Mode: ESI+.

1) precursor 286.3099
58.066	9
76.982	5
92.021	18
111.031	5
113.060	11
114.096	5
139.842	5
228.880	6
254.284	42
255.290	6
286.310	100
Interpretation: Ion formula C18H40NO+; adduct and structure open. This scan alone may not settle the call. RT 11.9 min.

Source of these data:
Organism or sample type: Homo sapiens
Instrument: Q-Exactive MS
Study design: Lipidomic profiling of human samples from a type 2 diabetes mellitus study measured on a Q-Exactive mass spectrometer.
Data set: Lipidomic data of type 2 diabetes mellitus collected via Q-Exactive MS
